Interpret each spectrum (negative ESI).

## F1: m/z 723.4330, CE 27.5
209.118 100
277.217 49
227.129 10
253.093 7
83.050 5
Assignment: Candidate ion formulas, none certain: C39H63O12-, score 0.84. Assuming C39H63O12-: fragments: 277.217 C18H29O2-, 253.093 C9H17O8-, 227.129 C12H19O4-, 209.118 C12H17O3-, 83.050 C5H7O-. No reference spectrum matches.

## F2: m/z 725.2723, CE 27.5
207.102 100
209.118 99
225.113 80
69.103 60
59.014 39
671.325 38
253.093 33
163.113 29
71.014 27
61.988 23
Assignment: Low-mass fragments fit 163.113 C11H15O-, 71.014 C3H3O2-, 59.014 C2H3O2-. Candidate ion formulas, none certain: C28H45N4O18-, score 0.12. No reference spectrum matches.

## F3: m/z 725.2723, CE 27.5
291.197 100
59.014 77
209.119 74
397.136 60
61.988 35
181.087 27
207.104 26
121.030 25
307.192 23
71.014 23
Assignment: Low-mass fragments fit 71.014 C3H3O2-, 59.014 C2H3O2-. Candidate ion formulas, none certain: C28H45N4O18-, score 0.32; C40H41N2O11-, score 0.09. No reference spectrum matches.

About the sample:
Source given for the study: Aconitum carmichaelii
Instrument: Q Exactive
Data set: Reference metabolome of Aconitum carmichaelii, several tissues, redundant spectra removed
